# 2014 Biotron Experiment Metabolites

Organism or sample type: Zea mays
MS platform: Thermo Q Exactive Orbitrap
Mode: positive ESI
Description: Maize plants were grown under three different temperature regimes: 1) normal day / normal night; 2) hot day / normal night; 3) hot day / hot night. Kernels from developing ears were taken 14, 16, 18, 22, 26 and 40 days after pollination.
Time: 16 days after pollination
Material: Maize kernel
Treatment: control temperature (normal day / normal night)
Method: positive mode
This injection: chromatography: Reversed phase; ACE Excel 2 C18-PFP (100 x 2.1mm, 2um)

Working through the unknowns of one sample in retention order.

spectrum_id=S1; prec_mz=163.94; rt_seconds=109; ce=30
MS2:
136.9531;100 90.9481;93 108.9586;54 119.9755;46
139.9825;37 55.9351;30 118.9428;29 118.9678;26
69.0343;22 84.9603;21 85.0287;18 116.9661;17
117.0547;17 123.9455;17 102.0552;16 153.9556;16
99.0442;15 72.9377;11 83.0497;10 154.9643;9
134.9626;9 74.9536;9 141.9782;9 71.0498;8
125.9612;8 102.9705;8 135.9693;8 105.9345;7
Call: Reads as inorganic or metal-containing ion.

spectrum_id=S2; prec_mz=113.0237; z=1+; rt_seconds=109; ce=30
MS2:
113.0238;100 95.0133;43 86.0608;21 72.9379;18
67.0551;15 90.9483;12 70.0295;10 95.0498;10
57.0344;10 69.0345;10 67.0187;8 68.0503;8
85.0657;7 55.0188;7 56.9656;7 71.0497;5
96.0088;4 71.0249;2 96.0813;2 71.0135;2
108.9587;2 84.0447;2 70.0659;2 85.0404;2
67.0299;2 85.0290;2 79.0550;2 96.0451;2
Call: Low-mass fragments fit 95.0133 C5H3O2+, 71.0249 C2H3N2O+, 69.0345 C4H5O+, 67.0187 C4H3O+, 57.0344 C3H5O+, 55.0188 C3H3O+.

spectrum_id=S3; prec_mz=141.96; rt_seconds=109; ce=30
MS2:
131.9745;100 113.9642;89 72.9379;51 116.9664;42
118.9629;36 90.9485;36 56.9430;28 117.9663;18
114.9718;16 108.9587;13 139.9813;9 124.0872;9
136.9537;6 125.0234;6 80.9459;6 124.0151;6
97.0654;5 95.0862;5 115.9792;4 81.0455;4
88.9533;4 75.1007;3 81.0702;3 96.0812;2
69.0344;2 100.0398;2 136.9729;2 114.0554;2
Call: Reads as inorganic or metal-containing ion.

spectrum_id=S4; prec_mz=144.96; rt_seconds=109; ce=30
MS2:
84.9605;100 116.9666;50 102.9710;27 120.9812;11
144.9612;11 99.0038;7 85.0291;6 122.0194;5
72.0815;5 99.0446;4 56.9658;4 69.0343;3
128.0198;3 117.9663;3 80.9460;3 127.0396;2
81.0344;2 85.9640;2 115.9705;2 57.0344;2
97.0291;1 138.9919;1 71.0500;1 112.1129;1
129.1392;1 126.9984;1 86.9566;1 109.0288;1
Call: Reads as inorganic or metal-containing ion. The spectrum may be mixed.

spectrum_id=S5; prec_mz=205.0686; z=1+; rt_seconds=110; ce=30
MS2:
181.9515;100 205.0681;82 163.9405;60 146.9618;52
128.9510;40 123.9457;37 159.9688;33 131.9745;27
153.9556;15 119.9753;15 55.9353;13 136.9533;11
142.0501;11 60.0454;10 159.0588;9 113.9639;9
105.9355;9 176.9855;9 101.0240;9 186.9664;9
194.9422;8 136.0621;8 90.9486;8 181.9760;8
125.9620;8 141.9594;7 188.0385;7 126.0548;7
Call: Reads as inorganic or metal-containing ion.

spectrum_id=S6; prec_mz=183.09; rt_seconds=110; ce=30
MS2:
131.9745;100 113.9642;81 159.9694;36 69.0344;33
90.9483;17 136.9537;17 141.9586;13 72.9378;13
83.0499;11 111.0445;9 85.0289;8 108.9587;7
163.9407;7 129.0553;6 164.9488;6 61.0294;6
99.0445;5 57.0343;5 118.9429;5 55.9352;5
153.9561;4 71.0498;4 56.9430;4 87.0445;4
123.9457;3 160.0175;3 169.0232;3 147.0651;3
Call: Low-mass fragments fit 61.0294 C2H5O2+.

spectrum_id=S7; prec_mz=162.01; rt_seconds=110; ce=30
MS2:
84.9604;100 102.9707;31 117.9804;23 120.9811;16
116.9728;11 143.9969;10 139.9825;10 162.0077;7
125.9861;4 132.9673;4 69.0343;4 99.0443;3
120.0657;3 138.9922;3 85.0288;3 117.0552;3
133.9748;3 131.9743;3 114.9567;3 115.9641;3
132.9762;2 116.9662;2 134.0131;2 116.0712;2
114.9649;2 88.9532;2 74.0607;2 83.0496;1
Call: Reads as inorganic or metal-containing ion. The spectrum may be mixed.

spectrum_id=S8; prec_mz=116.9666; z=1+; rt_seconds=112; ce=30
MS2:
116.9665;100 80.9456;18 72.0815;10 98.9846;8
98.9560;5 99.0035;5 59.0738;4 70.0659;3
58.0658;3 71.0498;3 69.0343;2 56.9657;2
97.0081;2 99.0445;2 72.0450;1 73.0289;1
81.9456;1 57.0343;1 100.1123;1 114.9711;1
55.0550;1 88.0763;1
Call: Not annotated.

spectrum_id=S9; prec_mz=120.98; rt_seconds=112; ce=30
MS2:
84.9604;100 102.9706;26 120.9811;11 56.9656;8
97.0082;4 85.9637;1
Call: Reads as inorganic or metal-containing ion.

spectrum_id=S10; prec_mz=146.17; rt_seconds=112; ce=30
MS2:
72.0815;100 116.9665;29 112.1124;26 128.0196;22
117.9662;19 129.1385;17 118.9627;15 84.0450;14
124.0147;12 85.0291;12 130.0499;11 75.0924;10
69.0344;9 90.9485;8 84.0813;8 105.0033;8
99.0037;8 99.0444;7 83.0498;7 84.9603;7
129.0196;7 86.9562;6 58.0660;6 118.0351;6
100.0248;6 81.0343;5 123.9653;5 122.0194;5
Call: No annotation.

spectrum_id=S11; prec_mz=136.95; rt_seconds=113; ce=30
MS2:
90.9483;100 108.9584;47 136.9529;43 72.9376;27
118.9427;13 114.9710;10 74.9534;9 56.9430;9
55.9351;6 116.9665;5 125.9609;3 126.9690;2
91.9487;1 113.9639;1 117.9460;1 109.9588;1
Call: Reads as inorganic or metal-containing ion.

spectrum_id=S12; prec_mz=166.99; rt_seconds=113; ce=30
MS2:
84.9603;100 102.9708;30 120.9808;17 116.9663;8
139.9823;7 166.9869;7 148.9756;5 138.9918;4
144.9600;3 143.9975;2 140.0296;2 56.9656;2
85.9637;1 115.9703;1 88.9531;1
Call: Reads as inorganic or metal-containing ion.

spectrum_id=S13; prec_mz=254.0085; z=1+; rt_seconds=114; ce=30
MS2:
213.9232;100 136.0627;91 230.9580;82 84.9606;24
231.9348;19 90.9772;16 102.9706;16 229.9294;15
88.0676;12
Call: Reads as inorganic or metal-containing ion.

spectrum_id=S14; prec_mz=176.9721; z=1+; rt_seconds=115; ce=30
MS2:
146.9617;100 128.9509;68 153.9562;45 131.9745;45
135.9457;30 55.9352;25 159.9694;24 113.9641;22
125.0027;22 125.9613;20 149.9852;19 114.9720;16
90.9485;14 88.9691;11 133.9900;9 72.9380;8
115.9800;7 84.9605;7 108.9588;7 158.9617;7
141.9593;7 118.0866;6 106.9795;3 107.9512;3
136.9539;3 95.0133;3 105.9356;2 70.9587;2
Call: Reads as inorganic or metal-containing ion.

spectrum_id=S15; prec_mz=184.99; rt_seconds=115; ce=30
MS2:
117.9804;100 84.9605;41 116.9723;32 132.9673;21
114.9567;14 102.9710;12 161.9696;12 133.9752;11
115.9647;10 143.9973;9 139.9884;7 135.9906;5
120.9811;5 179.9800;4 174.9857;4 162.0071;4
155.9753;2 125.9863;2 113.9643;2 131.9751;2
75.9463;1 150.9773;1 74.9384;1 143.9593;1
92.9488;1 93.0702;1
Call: Reads as inorganic or metal-containing ion.

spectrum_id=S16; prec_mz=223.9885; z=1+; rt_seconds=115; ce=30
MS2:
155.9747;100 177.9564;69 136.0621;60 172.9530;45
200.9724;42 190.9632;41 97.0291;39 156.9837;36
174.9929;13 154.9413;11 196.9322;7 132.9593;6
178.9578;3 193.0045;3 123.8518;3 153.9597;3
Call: Reads as inorganic or metal-containing ion.

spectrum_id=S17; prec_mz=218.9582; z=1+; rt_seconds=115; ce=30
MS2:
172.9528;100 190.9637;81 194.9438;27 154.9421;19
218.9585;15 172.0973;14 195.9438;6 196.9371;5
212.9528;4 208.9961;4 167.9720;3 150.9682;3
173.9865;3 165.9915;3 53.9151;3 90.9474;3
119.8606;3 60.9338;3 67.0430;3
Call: Reads as inorganic or metal-containing ion. The spectrum may be mixed.

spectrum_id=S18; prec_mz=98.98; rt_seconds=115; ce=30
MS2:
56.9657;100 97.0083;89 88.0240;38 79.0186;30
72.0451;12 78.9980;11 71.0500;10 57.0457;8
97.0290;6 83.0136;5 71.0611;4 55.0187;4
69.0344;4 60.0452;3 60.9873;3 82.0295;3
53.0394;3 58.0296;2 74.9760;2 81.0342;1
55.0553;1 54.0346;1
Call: No confident match or formula.

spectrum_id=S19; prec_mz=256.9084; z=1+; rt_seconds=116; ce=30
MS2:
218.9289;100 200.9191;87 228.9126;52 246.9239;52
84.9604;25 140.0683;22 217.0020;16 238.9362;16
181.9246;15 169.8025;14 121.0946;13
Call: Reads as inorganic or metal-containing ion.
